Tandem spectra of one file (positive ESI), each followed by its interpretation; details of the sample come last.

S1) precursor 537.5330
mz[537.5371]=86 = C34H69N2O2+ (precursor)
mz[535.3924]=11
mz[534.3836]=12
mz[489.8058]=4
mz[471.8012]=3
mz[300.3100]=16
mz[299.3033]=54 = C18H39N2O+
mz[283.2840]=19
mz[282.2784]=100 = C18H36NO+
mz[281.2932]=29 = C18H37N2+
Call: Tentatively N-[2-(hexadecanoylamino)ethyl]hexadecanamide, CCCCCCCCCCCCCCCC(=O)NCCNC(=O)CCCCCCCCCCCCCCC or a related isomer (C34H68N2O2, [M+H]+). Likely class: Fatty Acyls. Eluted at 5.8 min.
Structure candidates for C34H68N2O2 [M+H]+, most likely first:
0.64 N-[2-(hexadecanoylamino)ethyl]hexadecanamide, CCCCCCCCCCCCCCCC(=O)NCCNC(=O)CCCCCCCCCCCCCCC
0.36 other

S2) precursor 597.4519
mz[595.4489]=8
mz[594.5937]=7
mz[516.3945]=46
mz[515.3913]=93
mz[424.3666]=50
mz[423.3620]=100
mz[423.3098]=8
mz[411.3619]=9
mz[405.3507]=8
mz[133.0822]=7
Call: Tentative formulas, best first: C38H61O5+ 0.28. Eluted at 5.8 min.

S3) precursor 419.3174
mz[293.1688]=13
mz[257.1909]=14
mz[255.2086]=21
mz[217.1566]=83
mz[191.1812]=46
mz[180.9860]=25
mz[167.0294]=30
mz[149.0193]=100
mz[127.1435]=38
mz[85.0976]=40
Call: Tentative composition C26H43O4+. This scan alone may not settle the call. Much of the strong signal is not assigned to this ion. Eluted at 5.9 min.

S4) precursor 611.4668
mz[609.4661]=4
mz[425.3728]=9 = C30H49O+
mz[424.3649]=42
mz[423.3629]=100 = C30H47O+
mz[407.3596]=3
mz[406.3550]=2
mz[405.3504]=3
mz[287.2403]=2
mz[205.1935]=12 = C15H25+
mz[149.1311]=2
Call: Ion C39H63O5+, likely [M+H]+ of C39H62O5; structure open. Eluted at 6.0 min.

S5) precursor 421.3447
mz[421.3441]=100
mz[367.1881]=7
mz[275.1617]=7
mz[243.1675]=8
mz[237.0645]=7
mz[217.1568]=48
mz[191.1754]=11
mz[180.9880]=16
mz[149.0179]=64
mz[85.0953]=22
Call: Tentative composition C30H45O+. This scan alone may not settle the call. Eluted at 6.0 min.

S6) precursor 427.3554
mz[427.3579]=99 = C29H47O2+ (precursor)
mz[411.3631]=41
mz[410.3479]=17
mz[409.3463]=100 = C29H45O+ (H2O lost)
mz[383.3651]=17 = C28H47+ (CO2 lost)
mz[289.2123]=18 = C19H29O2+
mz[218.1960]=20
mz[217.1936]=37 = C16H25+
mz[205.1908]=20
mz[173.0936]=22 = C12H13O+
Call: Tentative composition C29H47O2+. Eluted at 6.0 min.

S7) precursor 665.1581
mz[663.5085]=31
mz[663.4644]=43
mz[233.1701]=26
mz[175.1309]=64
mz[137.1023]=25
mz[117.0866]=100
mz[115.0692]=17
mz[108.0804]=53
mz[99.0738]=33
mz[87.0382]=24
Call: Unknown. Eluted at 6.0 min.

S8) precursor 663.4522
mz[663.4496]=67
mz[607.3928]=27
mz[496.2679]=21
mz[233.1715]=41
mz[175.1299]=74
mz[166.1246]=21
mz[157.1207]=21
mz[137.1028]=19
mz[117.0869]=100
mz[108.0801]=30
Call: The ion is C42H64O4P+. This scan alone may not settle the call. Much of the strong signal is not assigned to this ion. Eluted at 6.1 min.

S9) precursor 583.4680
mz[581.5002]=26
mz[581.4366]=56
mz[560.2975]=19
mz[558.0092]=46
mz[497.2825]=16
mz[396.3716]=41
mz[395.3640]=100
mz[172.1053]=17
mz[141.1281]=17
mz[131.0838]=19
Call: Tentative composition C36H64NaO4+. This ion alone may not settle the call. Eluted at 6.1 min.

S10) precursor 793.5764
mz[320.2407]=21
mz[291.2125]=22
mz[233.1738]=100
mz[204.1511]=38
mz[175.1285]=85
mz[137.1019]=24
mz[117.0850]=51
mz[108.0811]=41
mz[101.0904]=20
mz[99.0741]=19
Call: Tentative composition C44H83NaO8P+. This ion alone may not settle the call. Much of the strong signal is not assigned to this ion. Eluted at 6.1 min.

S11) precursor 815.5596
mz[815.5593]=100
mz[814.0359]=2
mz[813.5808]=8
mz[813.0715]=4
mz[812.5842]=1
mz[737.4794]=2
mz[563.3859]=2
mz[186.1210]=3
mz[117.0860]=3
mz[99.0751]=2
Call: Tentative composition C48H80O8P+. This ion alone may not settle the call. Eluted at 6.1 min.

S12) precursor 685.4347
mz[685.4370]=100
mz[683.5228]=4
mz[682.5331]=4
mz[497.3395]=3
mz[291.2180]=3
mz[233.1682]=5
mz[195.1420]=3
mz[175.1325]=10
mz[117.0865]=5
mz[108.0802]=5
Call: The ion is C42H63NaO4P+. This ion alone may not settle the call. Eluted at 6.1 min.

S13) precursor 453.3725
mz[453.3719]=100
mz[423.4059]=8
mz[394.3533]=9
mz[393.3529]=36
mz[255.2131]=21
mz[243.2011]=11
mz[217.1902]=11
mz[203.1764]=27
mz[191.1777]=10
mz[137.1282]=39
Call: Tentative composition C31H49O2+. Eluted at 6.2 min.

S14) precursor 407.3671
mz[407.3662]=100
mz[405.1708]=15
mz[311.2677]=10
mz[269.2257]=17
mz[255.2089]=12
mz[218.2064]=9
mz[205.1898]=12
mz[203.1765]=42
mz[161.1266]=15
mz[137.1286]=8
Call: Tentative composition C30H47+. Eluted at 6.2 min.

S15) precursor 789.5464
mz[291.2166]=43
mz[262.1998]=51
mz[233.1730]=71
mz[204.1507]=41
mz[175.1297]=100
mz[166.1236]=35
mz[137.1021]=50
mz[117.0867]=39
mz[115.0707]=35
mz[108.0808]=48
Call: Tentative composition C46H78O8P+. This ion alone may not settle the call. Much of the strong signal is not assigned to this ion. Eluted at 6.2 min.

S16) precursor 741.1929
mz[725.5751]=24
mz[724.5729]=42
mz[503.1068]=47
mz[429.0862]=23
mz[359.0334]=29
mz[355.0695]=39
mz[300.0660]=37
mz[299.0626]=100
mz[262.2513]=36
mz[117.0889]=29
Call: Likely siloxane background ion. This scan alone may not settle the call. Eluted at 6.2 min.

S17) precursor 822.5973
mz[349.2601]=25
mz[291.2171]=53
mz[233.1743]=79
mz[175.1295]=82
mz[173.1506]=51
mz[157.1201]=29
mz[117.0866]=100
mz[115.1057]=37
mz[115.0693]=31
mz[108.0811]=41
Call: Low-mass fragments fit 108.0811 C7H10N+. Eluted at 6.2 min.

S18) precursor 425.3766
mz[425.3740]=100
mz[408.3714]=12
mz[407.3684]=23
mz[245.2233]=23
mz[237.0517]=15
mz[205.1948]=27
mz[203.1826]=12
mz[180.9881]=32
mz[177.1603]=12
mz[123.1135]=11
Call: The ion is C30H49O+. Eluted at 6.3 min.

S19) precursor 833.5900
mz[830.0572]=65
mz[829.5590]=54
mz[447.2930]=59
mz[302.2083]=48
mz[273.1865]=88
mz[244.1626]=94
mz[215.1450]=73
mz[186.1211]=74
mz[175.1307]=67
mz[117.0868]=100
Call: Tentative composition C48H83NO8P+. The selected precursor is its M+1 isotope peak. Eluted at 6.3 min.

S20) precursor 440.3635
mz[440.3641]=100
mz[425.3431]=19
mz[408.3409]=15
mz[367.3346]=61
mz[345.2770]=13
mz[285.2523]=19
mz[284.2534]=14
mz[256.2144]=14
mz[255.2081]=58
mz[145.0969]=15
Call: Unassigned. Eluted at 6.3 min.

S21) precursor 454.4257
mz[454.4257]=11 = C28H56NO3+ (precursor)
mz[408.2907]=11
mz[272.2668]=11
mz[244.2276]=33 = C14H30NO2+
mz[227.2170]=33
mz[226.2146]=100 = C14H28NO+
mz[216.1951]=12 = C12H26NO2+
mz[198.1817]=24
mz[151.0941]=9
mz[149.0523]=8
Call: A weak lead: Cer 28:1;O2, C28H55NO3, [M+H]+. Eluted at 6.3 min.

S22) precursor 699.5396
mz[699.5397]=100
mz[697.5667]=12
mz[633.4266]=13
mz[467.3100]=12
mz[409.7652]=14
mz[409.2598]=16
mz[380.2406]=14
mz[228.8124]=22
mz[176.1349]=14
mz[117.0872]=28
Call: Tentative composition C40H75O9+. This ion alone may not settle the call. Much of the strong signal is not assigned to this ion. Eluted at 6.4 min.

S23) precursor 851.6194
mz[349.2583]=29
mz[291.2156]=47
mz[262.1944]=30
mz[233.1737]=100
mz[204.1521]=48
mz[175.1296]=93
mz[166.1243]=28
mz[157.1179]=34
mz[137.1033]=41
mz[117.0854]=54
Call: Tentative composition C48H88N2O8P+. This ion alone may not settle the call. Eluted at 6.4 min.

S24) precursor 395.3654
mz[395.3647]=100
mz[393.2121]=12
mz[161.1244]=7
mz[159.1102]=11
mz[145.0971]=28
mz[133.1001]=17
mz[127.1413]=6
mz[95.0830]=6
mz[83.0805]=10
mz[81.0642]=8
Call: Tentative composition C29H47+. This scan alone may not settle the call. Eluted at 6.5 min.

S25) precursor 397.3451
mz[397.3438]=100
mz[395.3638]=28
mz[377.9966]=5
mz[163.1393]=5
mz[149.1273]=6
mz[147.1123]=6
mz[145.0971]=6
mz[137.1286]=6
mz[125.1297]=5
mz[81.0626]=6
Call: Tentative composition C28H45O+. This scan alone may not settle the call. Eluted at 6.5 min.

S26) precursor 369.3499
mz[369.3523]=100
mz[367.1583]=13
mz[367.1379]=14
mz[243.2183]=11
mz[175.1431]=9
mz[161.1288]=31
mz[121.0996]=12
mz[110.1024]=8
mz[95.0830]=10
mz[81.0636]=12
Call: Tentative composition C27H45+. This scan alone may not settle the call. Eluted at 6.7 min.

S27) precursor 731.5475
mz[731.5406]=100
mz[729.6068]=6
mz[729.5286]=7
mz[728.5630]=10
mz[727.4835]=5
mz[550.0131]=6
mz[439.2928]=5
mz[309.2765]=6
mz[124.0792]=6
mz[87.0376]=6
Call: Tentative composition C42H76NaO8+. This ion alone may not settle the call. Eluted at 6.8 min.

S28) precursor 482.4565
mz[450.3367]=7
mz[283.2792]=9
mz[282.2806]=13 = C18H36NO+
mz[272.2547]=13 = C16H34NO2+
mz[254.2449]=19 = C16H32NO+
mz[244.2264]=66 = C14H30NO2+
mz[227.2224]=12
mz[226.2161]=100 = C14H28NO+
mz[207.0463]=10
mz[193.9818]=9
Call: Tentative composition C30H60NO3+. This spectrum alone may not be enough to confirm it. Eluted at 6.8 min.
Structure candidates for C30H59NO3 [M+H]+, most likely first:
0.10 CCCCCCCCCCCCCCCC(=O)OCCNC(=O)CCCCCCCCCCC (in silico)
0.90 other

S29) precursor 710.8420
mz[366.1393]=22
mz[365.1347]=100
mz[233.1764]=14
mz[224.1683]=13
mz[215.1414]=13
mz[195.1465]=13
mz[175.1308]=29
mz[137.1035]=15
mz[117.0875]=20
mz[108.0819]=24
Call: Low-mass fragments fit 108.0819 C7H10N+. Eluted at 7.0 min.

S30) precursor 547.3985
mz[545.4359]=6
mz[349.2677]=6
mz[337.1028]=7
mz[323.1512]=11
mz[323.1249]=8
mz[306.1797]=6
mz[306.1463]=17
mz[305.1389]=100 = C17H21O5+
mz[193.0115]=35 = C9H5O5+
mz[117.0856]=7
Call: Tentatively Tris(2-ethylhexyl)trimellitate, CCCCC(CC)COC(=O)c1ccc(C(=O)OCC(CC)CCCC)c(C(=O)OCC(CC)CCCC)c1 or a related isomer (C33H54O6, [M+H]+). Eluted at 7.0 min.
Structure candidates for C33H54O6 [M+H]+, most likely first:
0.22 Tris(2-ethylhexyl)trimellitate, CCCCC(CC)COC(=O)c1ccc(C(=O)OCC(CC)CCCC)c(C(=O)OCC(CC)CCCC)c1
0.13 trioctyl benzene-1,2,4-tricarboxylate, CCCCCCCCOC(=O)c1ccc(C(=O)OCCCCCCCC)c(C(=O)OCCCCCCCC)c1
0.10 tris(2-methylheptyl) benzene-1,2,4-tricarboxylate, CCCCCC(C)COC(=O)c1ccc(C(=O)OCC(C)CCCCC)c(C(=O)OCC(C)CCCCC)c1
0.06 CCCCCC(C)COC(=O)c1ccc(C(=O)OCCC(C)CCCC)c(C(=O)OCCCCC(C)CC)c1
0.49 other

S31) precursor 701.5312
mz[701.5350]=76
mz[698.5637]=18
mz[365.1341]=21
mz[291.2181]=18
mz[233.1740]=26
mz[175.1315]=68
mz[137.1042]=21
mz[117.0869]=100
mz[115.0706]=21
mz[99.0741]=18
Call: No confident match or formula. Eluted at 7.1 min.

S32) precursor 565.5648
mz[565.5668]=100 = C36H73N2O2+ (precursor)
mz[327.3333]=67 = C20H43N2O+
mz[311.3143]=18
mz[310.3109]=54 = C20H40NO+
mz[309.3300]=16
mz[299.3067]=50 = C18H39N2O+
mz[282.2795]=60 = C18H36NO+
mz[281.2909]=31 = C18H37N2+
mz[264.2679]=17 = C18H34N+
mz[237.1065]=17
Call: Tentative composition C36H73N2O2+. Eluted at 7.1 min.
Structure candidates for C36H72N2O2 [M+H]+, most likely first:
0.33 N-[2-(hexadecanoylamino)ethyl]octadecanamide, CCCCCCCCCCCCCCCCCC(=O)NCCNC(=O)CCCCCCCCCCCCCCC
0.06 N-[4-(hexadecanoylamino)butyl]hexadecanamide, CCCCCCCCCCCCCCCC(=O)NCCCCNC(=O)CCCCCCCCCCCCCCC
0.61 other

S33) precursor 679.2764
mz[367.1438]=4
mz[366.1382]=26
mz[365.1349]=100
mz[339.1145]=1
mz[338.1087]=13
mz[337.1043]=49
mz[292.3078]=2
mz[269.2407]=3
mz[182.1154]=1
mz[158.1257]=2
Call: Unknown. Eluted at 7.3 min.

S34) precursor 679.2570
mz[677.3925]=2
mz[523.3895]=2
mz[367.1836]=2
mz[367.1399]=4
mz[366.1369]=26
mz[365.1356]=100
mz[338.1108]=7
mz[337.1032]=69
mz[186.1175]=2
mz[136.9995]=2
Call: Tentative formulas, best first: C31H44NaO15+ 0.11. Eluted at 7.3 min.

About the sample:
Species: Homo sapiens
Mass spectrometer: maXis
This injection: clinical group: healthy; material: skin
Data set: DrugMetabolism
Tags: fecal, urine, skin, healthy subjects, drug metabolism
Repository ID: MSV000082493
